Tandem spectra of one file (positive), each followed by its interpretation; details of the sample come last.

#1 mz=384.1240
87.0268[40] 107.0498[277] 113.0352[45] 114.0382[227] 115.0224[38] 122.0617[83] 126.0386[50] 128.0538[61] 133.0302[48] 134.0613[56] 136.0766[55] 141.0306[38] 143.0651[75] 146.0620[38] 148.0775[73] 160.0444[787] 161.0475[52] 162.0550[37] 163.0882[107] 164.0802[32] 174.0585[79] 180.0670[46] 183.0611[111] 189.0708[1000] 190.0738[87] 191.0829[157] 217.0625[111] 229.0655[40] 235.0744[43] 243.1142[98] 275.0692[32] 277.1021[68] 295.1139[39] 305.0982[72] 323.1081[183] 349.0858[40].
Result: Tentatively amoxicilloic acid, CC1(C)SC(C(NC(=O)C(N)c2ccc(O)cc2)C(=O)O)NC1C(=O)O or a related isomer (C16H21N3O6S, [M+H]+). Eluted at 0.5 min.
Peak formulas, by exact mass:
  87.0268 C4H7S+
  107.0498 C7H7O+
  113.0352 C4H5N2O2+
  114.0382 C5H8NS+
  122.0617 C7H8NO+
  126.0386 C6H8NS+
  128.0538 C6H10NS+
  133.0302 C8H5O2+
  134.0613 C8H8NO+
  136.0766 C8H10NO+
  143.0651 C6H11N2S+
  148.0775 C9H10NO+
  160.0444 C6H10NO2S+
  163.0882 C9H11N2O+
  174.0585 C7H12NO2S+
  180.0670 C9H10NO3+
  183.0611 C8H11N2OS+
  191.0829 C10H11N2O2+
  217.0625 C11H9N2O3+
  235.0744 C11H11N2O4+
  243.1142 C14H15N2O2+
  277.1021 C14H17N2O2S+
  305.0982 C15H17N2O3S+
  323.1081 C15H19N2O4S+
  349.0858 C16H17N2O5S+
Candidates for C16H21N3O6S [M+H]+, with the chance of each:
  amoxicilloic acid, CC1(C)SC(C(NC(=O)C(N)c2ccc(O)cc2)C(=O)O)NC1C(=O)O: 59%
  something else: 41%

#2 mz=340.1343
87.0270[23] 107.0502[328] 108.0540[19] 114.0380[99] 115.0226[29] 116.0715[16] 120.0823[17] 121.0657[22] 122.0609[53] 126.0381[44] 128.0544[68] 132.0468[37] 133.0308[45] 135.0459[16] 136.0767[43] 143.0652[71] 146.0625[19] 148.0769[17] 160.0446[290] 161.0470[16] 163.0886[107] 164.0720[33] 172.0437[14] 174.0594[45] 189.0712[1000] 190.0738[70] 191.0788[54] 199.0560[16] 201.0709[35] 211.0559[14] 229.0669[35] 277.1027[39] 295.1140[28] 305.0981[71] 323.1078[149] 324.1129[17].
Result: [M+H]+ of C15H21N3O4S; best candidate, uncertain: CC1(C)SC(CNC(=O)C(N)c2ccc(O)cc2)NC1C(=O)O. Likely class: Carboxylic acids and derivatives. Eluted at 0.5 min.
Peak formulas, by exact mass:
  107.0502 C7H7O+
  114.0380 C5H8NS+
  122.0609 C7H8NO+
  126.0381 C6H8NS+
  128.0544 C6H10NS+
  136.0767 C8H10NO+
  143.0652 C6H11N2S+
  160.0446 C6H10NO2S+
  163.0886 C9H11N2O+
  174.0594 C7H12NO2S+
  189.0712 C7H13N2O2S+
  305.0981 C15H17N2O3S+
  323.1078 C15H19N2O4S+
Candidates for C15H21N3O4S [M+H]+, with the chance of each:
  CC1(C)SC(CNC(=O)C(N)c2ccc(O)cc2)NC1C(=O)O: 63%
  something else: 37%

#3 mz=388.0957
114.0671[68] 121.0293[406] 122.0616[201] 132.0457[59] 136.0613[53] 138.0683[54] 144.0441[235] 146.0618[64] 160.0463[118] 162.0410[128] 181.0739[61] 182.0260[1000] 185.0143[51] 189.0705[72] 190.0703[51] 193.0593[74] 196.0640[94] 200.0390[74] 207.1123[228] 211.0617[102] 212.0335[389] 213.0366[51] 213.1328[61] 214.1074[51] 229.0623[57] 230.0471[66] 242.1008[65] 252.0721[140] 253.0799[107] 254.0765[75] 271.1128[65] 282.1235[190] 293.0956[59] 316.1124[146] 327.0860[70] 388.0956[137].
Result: Tentatively Amoxicillin, CC1(C)SC2C(NC(=O)C(N)c3ccc(O)cc3)C(=O)N2C1C(=O)O or a related isomer (C16H19N3O5S, [M+Na]+). Eluted at 0.6 min.
Peak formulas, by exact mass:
  114.0671 C4H8N3O+
  121.0293 C7H5O2+
  122.0616 C7H8NO+
  132.0457 C8H6NO+
  136.0613 C4H10NO4+
  138.0683 C6H8N3O+
  144.0441 C7H7NNaO+
  146.0618 C9H8NO+
  162.0410 C5H8NO5+
  181.0739 C10H10N2Na+
  193.0593 C7H10N2NaO3+
  196.0640 C6H14NO4S+
  200.0390 C8H10NO3S+
  211.0617 C10H11O5+
  252.0721 C12H14NO3S+
  282.1235 C14H17N3NaO2+
  388.0956 precursor
Candidates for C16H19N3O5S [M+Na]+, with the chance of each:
  Amoxicillin, CC1(C)SC2C(NC(=O)C(N)c3ccc(O)cc3)C(=O)N2C1C(=O)O: 54%
  CC1(C)SC2C(NC(=O)C(N)c3cccc(O)c3)C(=O)N2C1C(=O)O: 6%
  CC1(C)SC2C(NC(=O)C(N)c3ccccc3O)C(=O)N2C1C(=O)O: 5%
  CNC1(NC(=O)c2ccc(O)cc2)C(=O)N2C(C(=O)O)C(C)(C)SC21: 4%
  something else: 31%

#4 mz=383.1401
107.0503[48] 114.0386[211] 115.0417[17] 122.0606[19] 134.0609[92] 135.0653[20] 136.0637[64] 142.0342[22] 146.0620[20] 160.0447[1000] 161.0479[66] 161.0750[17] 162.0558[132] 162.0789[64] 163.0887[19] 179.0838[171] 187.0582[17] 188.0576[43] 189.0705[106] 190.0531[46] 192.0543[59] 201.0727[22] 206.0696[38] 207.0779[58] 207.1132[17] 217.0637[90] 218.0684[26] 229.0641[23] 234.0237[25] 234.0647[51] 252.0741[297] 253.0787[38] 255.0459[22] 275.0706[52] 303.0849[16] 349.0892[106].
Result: Tentatively Amoxicillin, CC1(C)SC2C(NC(=O)C(N)c3ccc(O)cc3)C(=O)N2C1C(=O)O or a related isomer (C16H19N3O5S, [M+NH4]+). Eluted at 0.6 min.
Peak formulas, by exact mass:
  107.0503 C7H7O+
  114.0386 C5H8NS+
  134.0609 C8H8NO+
  160.0447 C6H10NO2S+
  162.0558 C9H8NO2+
  179.0838 C9H11N2O2+
  188.0576 C7H10NO5+
  207.0779 C10H11N2O3+
  217.0637 C11H9N2O3+
  252.0741 C15H12N2S+•
  275.0706 C10H15N2O5S+
Candidates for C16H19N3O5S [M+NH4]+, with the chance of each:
  Amoxicillin, CC1(C)SC2C(NC(=O)C(N)c3ccc(O)cc3)C(=O)N2C1C(=O)O: 61%
  amoxicillin diketopiperazine, CC1(C)SC(C2NC(=O)C(c3ccc(O)cc3)NC2=O)NC1C(=O)O: 5%
  something else: 34%

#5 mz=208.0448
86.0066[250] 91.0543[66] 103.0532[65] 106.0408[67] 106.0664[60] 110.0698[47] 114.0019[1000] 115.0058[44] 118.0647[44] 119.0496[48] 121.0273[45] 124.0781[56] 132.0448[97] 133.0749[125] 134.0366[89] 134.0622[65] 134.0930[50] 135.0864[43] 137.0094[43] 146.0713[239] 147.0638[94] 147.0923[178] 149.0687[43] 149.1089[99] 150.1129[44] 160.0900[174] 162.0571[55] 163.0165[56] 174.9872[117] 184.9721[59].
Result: Tentative composition C10H10NO2S+. Eluted at 0.7 min.
Peak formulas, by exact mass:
  86.0066 C3H4NS+
  91.0543 C7H7+
  106.0664 C7H8N+
  114.0019 C4H4NOS+
  119.0496 C8H7O+
  132.0448 C8H6NO+
  134.0622 C8H8NO+
  162.0571 C9H8NO2+

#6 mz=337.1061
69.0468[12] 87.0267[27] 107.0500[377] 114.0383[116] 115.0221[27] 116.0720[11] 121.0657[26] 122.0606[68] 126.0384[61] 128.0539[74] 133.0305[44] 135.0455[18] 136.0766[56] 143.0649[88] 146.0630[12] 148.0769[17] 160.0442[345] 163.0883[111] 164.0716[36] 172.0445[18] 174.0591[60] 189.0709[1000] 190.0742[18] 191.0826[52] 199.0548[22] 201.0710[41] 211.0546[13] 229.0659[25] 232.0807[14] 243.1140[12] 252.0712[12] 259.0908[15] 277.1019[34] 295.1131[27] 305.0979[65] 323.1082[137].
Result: Tentatively Diethylene glycol dibenzoate, O=C(OCCOCCOC(=O)c1ccccc1)c1ccccc1 or a related isomer (C18H18O5, [M+Na]+). Another ion of the same compound would help confirm this. Eluted at 0.8 min.
Peak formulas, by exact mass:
  107.0500 C7H7O+
  133.0305 C8H5O2+
  189.0709 C15H9+
  201.0710 C16H9+

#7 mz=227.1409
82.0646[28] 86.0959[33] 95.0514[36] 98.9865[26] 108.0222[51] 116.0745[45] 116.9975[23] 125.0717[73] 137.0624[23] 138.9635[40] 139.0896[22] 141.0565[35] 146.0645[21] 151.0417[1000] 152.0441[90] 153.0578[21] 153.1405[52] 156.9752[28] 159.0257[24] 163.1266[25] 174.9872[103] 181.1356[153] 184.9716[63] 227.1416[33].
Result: Tentative composition C11H19N2O3+. Some main peaks are unassigned, so the spectrum may be mixed. Eluted at 1.2 min.

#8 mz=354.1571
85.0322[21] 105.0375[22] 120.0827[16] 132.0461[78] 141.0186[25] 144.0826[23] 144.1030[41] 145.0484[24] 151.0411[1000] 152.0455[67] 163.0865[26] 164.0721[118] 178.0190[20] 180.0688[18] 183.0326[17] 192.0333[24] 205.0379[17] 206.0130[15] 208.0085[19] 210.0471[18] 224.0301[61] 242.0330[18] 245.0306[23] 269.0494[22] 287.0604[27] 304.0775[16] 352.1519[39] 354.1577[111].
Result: Tentative composition C17H24NO7+. Eluted at 1.4 min.
Peak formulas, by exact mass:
  132.0461 C8H6NO+
  144.1030 C7H14NO2+
  151.0411 C8H7O3+
  164.0721 C9H10NO2+

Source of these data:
Species: Homo sapiens
Mass spectrometer: impact
Study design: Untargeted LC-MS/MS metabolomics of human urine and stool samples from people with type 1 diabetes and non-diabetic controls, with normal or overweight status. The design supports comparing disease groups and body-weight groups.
Run details: clinical group: type 1 diabetes; material: Urine; method: C18 RP-UHPLC, positive mode, Bruker Maxis Impact
Title: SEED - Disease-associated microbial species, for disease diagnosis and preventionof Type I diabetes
